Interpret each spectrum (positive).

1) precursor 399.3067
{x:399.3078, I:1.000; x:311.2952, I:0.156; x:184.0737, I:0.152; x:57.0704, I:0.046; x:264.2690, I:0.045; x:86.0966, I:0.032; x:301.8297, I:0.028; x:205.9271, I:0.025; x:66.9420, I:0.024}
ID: Small ions: 86.0966 C5H12N+, 57.0704 C4H9+. No confident formula. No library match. Retention time: 445 s.

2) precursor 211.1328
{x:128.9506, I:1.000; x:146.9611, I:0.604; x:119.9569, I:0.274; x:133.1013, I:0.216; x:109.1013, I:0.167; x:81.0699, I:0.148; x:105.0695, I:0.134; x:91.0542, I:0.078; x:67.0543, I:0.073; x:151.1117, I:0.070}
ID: Tentative composition C12H19O3+. Some main peaks are unassigned, so the spectrum may be mixed. Retention time: 442 s.

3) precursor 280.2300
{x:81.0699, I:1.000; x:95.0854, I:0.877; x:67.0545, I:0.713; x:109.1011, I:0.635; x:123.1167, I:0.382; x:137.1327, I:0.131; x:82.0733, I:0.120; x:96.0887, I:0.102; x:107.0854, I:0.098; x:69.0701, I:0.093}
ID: Small ions: 69.0701 C5H9+, 67.0545 C5H7+. No confident formula. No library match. Retention time: 446 s.

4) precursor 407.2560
{x:169.0260, I:1.000, ion:C4H10O5P+; x:112.9997, I:0.503, ion:CH6O4P+; x:184.0732, I:0.118}
ID: Ion C20H40O6P+, likely [M+H]+ of C20H39O6P; structure open. Confidence 0.80. Retention time: 452 s.
Candidates, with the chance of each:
  CCCCCCCCCCCCCCCC(=O)OCC1COP(=O)(OC)O1 as [M+H]+ (in silico) (0.16)
  CCCCCCCCCCCCCCCC(=O)OCC(O)COP(=O)(O)OC as [M+H-H2O]+ (0.09)
  not listed (0.75)

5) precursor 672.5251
{x:89.0596, I:1.000, ion:C4H9O2+; x:133.0857, I:0.550, ion:C6H13O3+; x:184.0730, I:0.138, ion:C9H12O4+•; x:177.1122, I:0.114, ion:C8H17O4+; x:87.0439, I:0.055, ion:C4H7O2+; x:459.2818, I:0.033; x:591.2507, I:0.030}
ID: Ion C34H74NO11+, likely [M+NH4]+ of C34H70O11; structure open. Class: Organooxygen compounds. Confidence 0.90. Retention time: 458 s.
Candidates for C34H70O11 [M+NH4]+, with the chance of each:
  CCCCCCCCCCCCCCOCCOCCOCCOCCOCCOCCOCCOCCOCCOCCO (0.28)
  CCCCCCCCCCCCC(C)OCCOCCOCCOCCOCCOCCOCCOCCOCCOCCO (in silico) (0.05)
  not listed (0.67)

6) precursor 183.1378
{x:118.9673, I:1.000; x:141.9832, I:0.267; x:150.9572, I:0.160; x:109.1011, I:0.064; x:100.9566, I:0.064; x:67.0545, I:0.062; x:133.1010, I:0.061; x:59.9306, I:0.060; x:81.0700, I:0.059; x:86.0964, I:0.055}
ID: The ion is C11H19O2+. Some main peaks are unassigned, so the spectrum may be mixed. Retention time: 440 s.

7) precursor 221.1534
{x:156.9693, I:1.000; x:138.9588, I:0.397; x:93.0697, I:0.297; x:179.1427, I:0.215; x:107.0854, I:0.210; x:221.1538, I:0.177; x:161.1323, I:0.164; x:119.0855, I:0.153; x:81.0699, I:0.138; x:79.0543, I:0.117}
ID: The ion is C14H21O2+. Some main peaks are unassigned, so the spectrum may be mixed. Retention time: 449 s.

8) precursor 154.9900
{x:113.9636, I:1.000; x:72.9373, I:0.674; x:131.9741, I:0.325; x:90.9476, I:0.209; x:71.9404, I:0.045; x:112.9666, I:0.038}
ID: Likely inorganic or metal-containing ion. Confidence 0.80. Retention time: 447 s.

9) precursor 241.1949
{x:241.1947, I:1.000, ion:C18H25+ precursor; x:71.0494, I:0.403; x:171.1160, I:0.274, ion:C13H15+ (C5H10 lost); x:185.1325, I:0.251, ion:C14H17+ (C4H8 lost); x:173.1327, I:0.247, ion:C13H17+ (C5H8 lost); x:157.1011, I:0.223, ion:C12H13+ (C6H12 lost); x:81.0700, I:0.188, ion:C6H9+; x:199.1474, I:0.173, ion:C15H19+ (C3H6 lost); x:131.0854, I:0.159, ion:C10H11+; x:129.0698, I:0.152, ion:C10H9+}
ID: The ion is C18H25+. Confidence 0.99. Retention time: 448 s.

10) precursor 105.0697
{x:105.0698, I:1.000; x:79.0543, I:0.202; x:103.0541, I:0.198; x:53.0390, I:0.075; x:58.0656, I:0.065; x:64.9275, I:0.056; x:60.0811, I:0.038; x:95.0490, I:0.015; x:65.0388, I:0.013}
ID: The ion is C8H9+. Retention time: 450 s.

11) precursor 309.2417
{x:277.2158, I:1.000, ion:C18H29O2+ (CH4O lost); x:81.0699, I:0.681, ion:C6H9+; x:179.1426, I:0.628, ion:C12H19O+; x:93.0698, I:0.622, ion:C7H9+; x:71.0857, I:0.542, ion:C5H11+; x:95.0854, I:0.527, ion:C7H11+; x:121.1011, I:0.517, ion:C9H13+; x:111.0804, I:0.509, ion:C7H11O+; x:67.0545, I:0.468, ion:C5H7+; x:107.0856, I:0.465, ion:C8H11+}
ID: Probably FA 18:3;O methyl ester, C19H32O3, as [M+H]+. Confidence 0.72. Retention time: 445 s.

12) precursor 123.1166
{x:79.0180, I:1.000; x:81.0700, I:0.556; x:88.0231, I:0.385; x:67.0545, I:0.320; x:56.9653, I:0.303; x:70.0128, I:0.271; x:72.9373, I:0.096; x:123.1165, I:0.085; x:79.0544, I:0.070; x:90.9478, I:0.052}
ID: Tentative composition C9H15+. Some main peaks are unassigned, so the spectrum may be mixed. Retention time: 437 s.

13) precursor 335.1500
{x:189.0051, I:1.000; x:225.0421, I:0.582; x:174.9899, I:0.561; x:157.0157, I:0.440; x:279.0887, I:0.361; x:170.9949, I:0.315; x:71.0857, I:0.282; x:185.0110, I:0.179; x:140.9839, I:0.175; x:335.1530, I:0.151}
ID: Reads as nickel adduct ion (NiC16H27N3O+). A better scan would help confirm this. Confidence 0.82. Retention time: 448 s.

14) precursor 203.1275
{x:125.0961, I:1.000, ion:C8H13O+ (C2H6O3 lost); x:97.1011, I:0.804, ion:C7H13+; x:111.9682, I:0.409; x:112.9666, I:0.330; x:83.0856, I:0.200, ion:C6H11+; x:129.9790, I:0.198; x:135.0805, I:0.191, ion:C9H11O+ (CH8O3 lost); x:203.1274, I:0.190, ion:C10H19O4+ precursor; x:107.0856, I:0.178, ion:C8H11+ (C2H8O4 lost); x:67.0545, I:0.131, ion:C5H7+}
ID: Tentatively COC(=O)CCCCCCCC(=O)O (C10H18O4, [M+H]+). Confidence 0.57. Retention time: 456 s.
Candidates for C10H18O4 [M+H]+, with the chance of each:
  COC(=O)CCCCCCCC(=O)O (0.57)
  Sebacic acid, O=C(O)CCCCCCCCC(=O)O (0.16)
  not listed (0.27)

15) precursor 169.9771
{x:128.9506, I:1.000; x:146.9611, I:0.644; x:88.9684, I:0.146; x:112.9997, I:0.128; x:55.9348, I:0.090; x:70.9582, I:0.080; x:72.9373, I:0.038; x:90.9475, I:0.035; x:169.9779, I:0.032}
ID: Likely inorganic or metal-containing ion. Confidence 0.80. Retention time: 458 s.

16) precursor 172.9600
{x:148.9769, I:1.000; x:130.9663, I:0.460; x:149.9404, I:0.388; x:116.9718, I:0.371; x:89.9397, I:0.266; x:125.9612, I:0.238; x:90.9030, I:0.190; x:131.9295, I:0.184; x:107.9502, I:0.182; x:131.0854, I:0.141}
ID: Likely inorganic or metal-containing ion. Confidence 0.80. Retention time: 458 s.

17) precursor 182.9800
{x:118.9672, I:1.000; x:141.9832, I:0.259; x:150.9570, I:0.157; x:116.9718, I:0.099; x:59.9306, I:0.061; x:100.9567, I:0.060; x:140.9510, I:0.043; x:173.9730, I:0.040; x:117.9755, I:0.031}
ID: Likely inorganic or metal-containing ion. Confidence 0.80. Retention time: 450 s.

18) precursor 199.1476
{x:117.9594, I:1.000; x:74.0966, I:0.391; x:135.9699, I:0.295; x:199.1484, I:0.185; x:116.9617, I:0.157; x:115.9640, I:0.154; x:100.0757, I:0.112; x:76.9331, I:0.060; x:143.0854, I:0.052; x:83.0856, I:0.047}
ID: Tentative composition C15H19+. The call may need more than this one scan. Some main peaks are unassigned, so the spectrum may be mixed. Retention time: 452 s.

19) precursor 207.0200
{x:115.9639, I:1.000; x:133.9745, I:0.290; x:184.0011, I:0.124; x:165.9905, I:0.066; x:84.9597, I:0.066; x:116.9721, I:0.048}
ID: Likely inorganic or metal-containing ion. A better scan would help confirm this. Confidence 0.78. Retention time: 446 s.

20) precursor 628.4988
{x:89.0597, I:1.000, ion:C4H9O2+; x:133.0858, I:0.511, ion:C6H13O3+; x:177.1118, I:0.153, ion:C8H17O4+; x:415.2534, I:0.096, ion:C18H39O10+; x:87.0441, I:0.039; x:221.1379, I:0.032}
ID: [M+NH4]+ of C32H66O10; a weak lead is CCCCCCCCCCCCCCOCCOCCOCCOCCOCCOCCOCCOCCOCCO or something close to it. Class: Organooxygen compounds. Confidence 0.66. Retention time: 460 s.
Candidates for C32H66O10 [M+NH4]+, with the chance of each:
  CCCCCCCCCCCCCCOCCOCCOCCOCCOCCOCCOCCOCCOCCO (0.66)
  not listed (0.34)

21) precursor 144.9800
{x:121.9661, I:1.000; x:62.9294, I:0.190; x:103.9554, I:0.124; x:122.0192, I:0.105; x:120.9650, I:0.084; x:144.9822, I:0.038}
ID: Likely inorganic or metal-containing ion. Confidence 0.80. Retention time: 441 s.

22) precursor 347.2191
{x:347.2190, I:1.000, ion:C19H32NaO4+ precursor; x:329.2083, I:0.617, ion:C19H30NaO3+ (H2O lost); x:330.2122, I:0.060; x:209.1150, I:0.035, ion:C10H18NaO3+}
ID: Ion C19H32NaO4+, likely [M+Na]+ of C19H32O4; structure open. Confidence 0.81. Retention time: 439 s.

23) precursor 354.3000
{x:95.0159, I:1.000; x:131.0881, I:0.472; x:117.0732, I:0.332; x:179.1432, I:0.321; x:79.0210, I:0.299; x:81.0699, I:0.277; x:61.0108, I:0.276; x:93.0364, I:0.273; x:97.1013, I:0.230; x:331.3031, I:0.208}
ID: Tentative composition C21H40NO3+. Some main peaks are unassigned, so the spectrum may be mixed. Retention time: 447 s.

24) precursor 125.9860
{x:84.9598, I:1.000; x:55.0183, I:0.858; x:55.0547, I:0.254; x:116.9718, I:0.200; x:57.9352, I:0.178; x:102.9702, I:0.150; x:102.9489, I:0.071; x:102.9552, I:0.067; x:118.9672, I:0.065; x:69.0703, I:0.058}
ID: Likely inorganic or metal-containing ion. Confidence 0.80. Retention time: 439 s.

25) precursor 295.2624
{x:245.2260, I:1.000, ion:C18H29+ (CH6O2 lost); x:95.0856, I:0.785, ion:C7H11+; x:81.0699, I:0.622, ion:C6H9+; x:263.2362, I:0.604, ion:C18H31O+ (CH4O lost); x:109.1012, I:0.586, ion:C8H13+; x:69.0699, I:0.574, ion:C5H9+; x:83.0856, I:0.518, ion:C6H11+; x:67.0545, I:0.451, ion:C5H7+; x:97.1011, I:0.440, ion:C7H13+; x:121.1011, I:0.417, ion:C9H13+}
ID: Tentatively the lipid FA 18:1;O methyl ester (C19H36O3, [M+H-H2O]+). Confidence 0.64. Retention time: 457 s.

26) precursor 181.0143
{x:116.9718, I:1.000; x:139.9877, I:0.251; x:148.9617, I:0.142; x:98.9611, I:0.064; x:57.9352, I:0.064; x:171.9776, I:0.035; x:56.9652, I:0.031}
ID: Likely inorganic or metal-containing ion. Confidence 0.80. Retention time: 455 s.

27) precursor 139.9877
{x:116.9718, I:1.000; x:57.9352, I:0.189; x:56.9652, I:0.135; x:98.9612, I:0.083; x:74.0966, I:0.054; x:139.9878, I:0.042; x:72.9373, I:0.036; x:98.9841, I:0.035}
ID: Likely inorganic or metal-containing ion. Confidence 0.80. Retention time: 437 s.

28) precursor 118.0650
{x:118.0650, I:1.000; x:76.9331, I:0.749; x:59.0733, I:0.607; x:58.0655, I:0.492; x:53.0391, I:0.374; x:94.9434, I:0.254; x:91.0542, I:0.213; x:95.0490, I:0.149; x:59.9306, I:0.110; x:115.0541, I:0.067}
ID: The ion is C8H8N+. Retention time: 450 s.

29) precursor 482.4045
{x:89.0597, I:1.000; x:133.0858, I:0.637; x:283.1745, I:0.376, ion:C12H27O7+; x:177.1120, I:0.172; x:195.1228, I:0.036; x:239.1485, I:0.034; x:104.1070, I:0.031; x:341.3057, I:0.030}
ID: Ion C25H56NO7+, likely [M+NH4]+ of C25H52O7; structure open. Class: Organooxygen compounds. Confidence 0.89. Retention time: 441 s.
Candidates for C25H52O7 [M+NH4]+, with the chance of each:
  CCCCCCCCCCCCCOCCOCCOCCOCCOCCOCCO (0.27)
  CCCCCCCCCCCC(C)OCCOCCOCCOCCOCCOCCO (in silico) (0.08)
  not listed (0.65)

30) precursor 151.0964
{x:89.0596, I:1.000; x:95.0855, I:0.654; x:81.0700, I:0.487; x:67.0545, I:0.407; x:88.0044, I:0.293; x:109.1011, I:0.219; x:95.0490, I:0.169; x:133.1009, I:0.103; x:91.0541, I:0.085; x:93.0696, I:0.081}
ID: [M+H]+ of C6H14O4, probably Triethylene glycol, OCCOCCOCCO. Retention time: 446 s.

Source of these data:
Species: Mus musculus
Acquired on: Q Exactive
Material: kidney
Sex: female
Method: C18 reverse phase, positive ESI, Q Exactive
Extract: methanol-water (1:1)
Title: ABX 3D Mouse Plates 17-21
